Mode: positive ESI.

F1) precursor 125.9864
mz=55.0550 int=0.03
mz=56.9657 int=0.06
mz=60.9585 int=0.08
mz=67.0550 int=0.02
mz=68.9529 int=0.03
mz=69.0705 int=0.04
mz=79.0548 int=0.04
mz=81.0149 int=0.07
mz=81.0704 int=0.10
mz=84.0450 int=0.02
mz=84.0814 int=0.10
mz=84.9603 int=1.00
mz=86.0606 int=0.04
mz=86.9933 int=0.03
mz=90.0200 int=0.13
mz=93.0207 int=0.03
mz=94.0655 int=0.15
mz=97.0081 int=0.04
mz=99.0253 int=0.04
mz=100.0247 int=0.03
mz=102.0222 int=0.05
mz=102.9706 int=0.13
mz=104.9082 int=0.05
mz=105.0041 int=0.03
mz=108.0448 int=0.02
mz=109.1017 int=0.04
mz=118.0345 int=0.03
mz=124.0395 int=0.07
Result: Unassigned. Retention 28.8 min.

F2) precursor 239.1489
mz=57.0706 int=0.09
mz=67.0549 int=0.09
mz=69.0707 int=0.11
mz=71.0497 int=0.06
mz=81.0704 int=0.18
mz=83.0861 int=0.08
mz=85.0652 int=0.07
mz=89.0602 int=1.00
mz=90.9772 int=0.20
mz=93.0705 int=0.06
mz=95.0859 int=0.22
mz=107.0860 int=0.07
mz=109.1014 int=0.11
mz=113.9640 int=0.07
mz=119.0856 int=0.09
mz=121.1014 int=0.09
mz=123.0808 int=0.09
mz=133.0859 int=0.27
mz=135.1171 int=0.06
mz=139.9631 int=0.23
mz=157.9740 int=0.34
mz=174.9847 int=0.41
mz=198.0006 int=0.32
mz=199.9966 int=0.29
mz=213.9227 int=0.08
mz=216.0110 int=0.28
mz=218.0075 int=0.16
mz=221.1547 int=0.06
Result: Likely pentaethylene glycol, OCCOCCOCCOCCOCCO or a close isomer (C10H22O6, [M+H]+). Some main peaks are unassigned, so the spectrum may be mixed. Retention 29.0 min.

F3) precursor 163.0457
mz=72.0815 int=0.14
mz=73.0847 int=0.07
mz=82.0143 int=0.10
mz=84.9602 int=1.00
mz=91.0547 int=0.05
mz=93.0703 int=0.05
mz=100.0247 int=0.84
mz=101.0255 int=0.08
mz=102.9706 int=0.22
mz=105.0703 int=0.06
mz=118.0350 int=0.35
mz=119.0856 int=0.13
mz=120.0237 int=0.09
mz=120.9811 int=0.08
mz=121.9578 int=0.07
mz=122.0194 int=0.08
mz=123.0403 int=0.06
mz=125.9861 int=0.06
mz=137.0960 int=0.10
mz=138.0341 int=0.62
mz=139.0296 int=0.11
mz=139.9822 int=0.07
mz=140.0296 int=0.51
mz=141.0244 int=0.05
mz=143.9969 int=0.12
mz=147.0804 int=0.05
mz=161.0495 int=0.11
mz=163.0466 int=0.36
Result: Unknown. Retention 29.0 min.

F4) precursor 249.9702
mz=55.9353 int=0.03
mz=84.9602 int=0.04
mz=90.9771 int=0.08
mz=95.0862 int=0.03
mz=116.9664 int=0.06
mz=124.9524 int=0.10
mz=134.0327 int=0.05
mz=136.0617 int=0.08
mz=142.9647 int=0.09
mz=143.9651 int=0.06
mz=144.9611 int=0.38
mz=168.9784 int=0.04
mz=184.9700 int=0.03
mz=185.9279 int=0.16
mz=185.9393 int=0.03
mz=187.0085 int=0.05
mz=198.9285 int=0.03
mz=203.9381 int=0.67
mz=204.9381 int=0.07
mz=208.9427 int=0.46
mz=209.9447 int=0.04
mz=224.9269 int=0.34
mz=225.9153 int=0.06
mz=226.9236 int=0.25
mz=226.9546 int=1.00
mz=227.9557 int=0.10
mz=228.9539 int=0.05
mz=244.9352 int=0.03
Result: Reads as inorganic or metal-containing ion. Retention 28.8 min.

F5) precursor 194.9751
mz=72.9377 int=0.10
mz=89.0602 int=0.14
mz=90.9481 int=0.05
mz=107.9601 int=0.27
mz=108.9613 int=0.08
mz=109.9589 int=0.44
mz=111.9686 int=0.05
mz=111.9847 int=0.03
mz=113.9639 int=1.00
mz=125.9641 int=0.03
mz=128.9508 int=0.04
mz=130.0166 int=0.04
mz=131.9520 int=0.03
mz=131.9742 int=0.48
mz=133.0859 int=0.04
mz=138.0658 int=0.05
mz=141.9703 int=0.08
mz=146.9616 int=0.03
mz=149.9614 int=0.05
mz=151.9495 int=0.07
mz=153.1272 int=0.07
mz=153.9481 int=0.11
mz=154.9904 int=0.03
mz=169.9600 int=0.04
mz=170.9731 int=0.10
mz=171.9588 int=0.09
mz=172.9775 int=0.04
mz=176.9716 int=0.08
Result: Reads as inorganic or metal-containing ion. Retention 29.1 min.

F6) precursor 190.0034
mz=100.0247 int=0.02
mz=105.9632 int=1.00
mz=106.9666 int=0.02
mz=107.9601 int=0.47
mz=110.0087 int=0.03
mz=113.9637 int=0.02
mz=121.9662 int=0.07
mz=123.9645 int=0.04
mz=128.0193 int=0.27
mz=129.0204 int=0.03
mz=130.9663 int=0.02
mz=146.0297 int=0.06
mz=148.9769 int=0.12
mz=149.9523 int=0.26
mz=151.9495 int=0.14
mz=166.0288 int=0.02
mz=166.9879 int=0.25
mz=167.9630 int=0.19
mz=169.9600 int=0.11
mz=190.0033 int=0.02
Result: Reads as inorganic or metal-containing ion. Retention 28.7 min.

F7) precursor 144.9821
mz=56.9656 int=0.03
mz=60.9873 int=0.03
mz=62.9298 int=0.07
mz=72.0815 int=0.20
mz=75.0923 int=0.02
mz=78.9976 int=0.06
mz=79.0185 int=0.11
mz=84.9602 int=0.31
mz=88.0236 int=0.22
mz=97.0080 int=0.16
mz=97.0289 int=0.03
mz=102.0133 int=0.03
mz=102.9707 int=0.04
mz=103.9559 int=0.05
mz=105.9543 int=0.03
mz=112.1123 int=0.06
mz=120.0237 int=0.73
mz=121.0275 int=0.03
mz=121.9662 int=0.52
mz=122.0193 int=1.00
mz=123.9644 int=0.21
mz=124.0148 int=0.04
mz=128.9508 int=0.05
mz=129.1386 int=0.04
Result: Neutral losses: C2H4O2 to 84.9602. Retention 28.8 min.

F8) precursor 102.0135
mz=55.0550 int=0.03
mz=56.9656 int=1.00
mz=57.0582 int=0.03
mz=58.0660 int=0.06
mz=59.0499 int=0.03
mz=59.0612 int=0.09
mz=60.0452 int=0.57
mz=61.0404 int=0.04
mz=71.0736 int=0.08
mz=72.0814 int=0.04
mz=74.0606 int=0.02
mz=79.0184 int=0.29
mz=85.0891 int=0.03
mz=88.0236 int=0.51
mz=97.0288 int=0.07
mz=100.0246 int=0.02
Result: No confident match or formula. Retention 28.7 min.

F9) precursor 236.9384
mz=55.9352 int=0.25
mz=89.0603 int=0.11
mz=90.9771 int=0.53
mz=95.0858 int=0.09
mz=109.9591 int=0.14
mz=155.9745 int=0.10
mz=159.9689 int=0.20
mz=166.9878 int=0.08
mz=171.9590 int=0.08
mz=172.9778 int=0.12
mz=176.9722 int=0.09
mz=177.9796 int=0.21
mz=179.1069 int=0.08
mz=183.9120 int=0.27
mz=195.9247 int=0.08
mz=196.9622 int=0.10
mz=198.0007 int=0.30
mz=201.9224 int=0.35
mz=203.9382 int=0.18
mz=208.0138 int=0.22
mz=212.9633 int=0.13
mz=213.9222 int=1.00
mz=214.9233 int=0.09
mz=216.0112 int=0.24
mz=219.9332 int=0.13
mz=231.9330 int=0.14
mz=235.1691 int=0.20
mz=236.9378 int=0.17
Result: Reads as inorganic or metal-containing ion. Retention 28.7 min.

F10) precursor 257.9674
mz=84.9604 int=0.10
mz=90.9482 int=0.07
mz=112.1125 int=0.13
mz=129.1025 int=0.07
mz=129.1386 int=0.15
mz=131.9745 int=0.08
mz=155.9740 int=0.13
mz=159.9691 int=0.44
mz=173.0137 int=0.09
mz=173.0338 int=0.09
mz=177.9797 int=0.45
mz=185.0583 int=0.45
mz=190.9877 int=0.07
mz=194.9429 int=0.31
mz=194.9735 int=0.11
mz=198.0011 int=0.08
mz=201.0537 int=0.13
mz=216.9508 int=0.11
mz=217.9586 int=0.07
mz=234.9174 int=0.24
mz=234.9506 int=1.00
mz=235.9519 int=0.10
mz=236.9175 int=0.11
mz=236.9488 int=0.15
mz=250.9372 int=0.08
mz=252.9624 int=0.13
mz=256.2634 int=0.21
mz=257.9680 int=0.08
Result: Reads as inorganic or metal-containing ion. Retention 28.7 min.

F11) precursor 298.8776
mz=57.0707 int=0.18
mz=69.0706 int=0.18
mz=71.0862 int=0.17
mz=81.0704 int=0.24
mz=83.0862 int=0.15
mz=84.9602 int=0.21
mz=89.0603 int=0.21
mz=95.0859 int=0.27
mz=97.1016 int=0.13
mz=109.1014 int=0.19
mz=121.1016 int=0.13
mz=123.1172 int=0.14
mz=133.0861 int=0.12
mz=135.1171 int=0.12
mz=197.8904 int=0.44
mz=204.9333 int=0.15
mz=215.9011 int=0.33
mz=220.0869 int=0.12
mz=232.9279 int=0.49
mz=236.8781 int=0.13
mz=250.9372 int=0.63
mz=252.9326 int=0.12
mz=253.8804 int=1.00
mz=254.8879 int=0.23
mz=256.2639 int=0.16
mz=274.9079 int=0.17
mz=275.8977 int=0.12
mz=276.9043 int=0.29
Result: Neutral losses: CO2 to 254.8879. Low-mass fragments fit 97.1016 C7H13+, 95.0859 C7H11+, 89.0603 C4H9O2+, 83.0862 C6H11+, 81.0704 C6H9+. Retention 29.0 min.

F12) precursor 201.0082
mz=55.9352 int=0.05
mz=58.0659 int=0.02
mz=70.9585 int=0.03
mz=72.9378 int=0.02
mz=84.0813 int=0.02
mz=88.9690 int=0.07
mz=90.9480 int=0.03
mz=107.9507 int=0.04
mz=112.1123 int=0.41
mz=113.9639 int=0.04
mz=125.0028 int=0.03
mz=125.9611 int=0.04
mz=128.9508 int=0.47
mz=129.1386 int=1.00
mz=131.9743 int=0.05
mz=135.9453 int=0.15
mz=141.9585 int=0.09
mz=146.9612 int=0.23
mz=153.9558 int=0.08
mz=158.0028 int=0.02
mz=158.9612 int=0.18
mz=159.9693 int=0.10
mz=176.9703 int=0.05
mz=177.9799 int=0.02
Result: Reads as iron adduct ion (FeC6H11NO3+). Retention 28.8 min.

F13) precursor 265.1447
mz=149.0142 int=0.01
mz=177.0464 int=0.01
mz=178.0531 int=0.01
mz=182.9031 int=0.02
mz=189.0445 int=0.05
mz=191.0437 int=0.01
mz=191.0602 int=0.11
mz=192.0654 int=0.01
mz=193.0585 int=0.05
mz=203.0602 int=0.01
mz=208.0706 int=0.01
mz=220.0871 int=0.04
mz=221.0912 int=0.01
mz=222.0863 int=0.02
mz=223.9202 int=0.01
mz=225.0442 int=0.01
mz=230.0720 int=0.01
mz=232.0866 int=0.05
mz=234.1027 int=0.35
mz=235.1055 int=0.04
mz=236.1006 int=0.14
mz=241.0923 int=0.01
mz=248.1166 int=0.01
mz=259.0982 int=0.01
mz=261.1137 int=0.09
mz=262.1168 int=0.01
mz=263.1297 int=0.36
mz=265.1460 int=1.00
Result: Neutral losses: CH5N to 234.1027, C2H7N to 220.0871. Retention 28.9 min.

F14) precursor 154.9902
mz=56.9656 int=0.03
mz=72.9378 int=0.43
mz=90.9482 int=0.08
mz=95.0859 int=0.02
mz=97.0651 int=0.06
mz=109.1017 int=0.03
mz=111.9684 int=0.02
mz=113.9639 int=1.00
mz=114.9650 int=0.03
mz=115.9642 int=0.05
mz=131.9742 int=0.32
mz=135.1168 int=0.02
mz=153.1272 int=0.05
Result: Reads as inorganic or metal-containing ion. Retention 29.1 min.

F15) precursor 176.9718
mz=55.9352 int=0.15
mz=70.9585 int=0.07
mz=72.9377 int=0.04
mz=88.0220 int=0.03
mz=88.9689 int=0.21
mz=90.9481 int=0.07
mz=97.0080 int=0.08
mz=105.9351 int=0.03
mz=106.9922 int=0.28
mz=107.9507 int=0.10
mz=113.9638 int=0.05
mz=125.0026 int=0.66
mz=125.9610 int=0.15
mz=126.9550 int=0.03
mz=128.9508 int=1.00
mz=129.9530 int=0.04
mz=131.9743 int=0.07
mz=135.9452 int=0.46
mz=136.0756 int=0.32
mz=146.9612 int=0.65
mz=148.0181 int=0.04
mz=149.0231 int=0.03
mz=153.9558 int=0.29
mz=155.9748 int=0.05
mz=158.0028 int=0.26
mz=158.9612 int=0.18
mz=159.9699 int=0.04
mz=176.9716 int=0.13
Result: Reads as inorganic or metal-containing ion. Retention 28.7 min.

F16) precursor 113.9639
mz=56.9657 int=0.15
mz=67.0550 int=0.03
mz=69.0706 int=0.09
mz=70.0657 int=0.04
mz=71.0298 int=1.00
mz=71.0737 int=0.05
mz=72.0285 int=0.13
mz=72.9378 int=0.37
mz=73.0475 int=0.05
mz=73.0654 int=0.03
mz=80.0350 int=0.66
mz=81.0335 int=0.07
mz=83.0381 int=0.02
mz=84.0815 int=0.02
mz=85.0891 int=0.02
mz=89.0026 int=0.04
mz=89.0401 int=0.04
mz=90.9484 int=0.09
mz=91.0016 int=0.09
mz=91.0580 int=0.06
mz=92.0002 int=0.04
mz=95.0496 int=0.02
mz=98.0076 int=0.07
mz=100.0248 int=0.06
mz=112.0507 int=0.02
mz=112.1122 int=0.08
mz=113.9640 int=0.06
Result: Unknown. Retention 28.8 min.

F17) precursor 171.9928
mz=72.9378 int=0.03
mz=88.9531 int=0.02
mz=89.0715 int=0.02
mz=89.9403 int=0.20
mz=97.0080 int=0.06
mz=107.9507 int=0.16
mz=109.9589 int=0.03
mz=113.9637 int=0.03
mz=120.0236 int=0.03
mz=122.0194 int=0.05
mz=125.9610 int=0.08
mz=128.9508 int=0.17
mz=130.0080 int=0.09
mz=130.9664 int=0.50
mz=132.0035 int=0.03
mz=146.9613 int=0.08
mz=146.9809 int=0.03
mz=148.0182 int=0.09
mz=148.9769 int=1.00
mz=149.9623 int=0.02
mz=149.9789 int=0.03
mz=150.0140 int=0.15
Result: Reads as inorganic or metal-containing ion. Retention 28.7 min.

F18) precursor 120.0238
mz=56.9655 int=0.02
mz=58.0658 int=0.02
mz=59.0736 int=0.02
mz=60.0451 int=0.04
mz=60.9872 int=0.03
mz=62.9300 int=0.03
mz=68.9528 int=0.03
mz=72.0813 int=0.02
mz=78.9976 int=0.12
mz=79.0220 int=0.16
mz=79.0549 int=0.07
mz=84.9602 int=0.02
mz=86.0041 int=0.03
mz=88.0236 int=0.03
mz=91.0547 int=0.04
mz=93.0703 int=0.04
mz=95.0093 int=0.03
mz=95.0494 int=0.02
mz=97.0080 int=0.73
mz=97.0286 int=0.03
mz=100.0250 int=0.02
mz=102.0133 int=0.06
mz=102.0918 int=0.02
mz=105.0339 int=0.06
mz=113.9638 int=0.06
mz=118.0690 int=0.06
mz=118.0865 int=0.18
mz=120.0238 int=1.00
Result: No annotation. Retention 28.7 min.

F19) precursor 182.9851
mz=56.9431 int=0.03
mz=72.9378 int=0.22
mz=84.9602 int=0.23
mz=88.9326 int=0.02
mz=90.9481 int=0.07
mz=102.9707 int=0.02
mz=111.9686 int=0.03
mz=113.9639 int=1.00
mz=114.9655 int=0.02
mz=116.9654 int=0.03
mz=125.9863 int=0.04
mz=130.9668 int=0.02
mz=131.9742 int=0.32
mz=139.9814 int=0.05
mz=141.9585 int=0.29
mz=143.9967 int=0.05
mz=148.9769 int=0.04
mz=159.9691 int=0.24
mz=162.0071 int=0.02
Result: Reads as inorganic or metal-containing ion. Retention 28.7 min.

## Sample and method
Organism: Streptomyces nojiriensis
MS platform: Q Exactive HF
Study design: Test upload of LC-MS data from Streptomyces nojiriensis, strain JCM3382, with three runs that appear to be replicates.
Strain: JCM3382
Dataset: Test upload 20210730 test Data set
Accession: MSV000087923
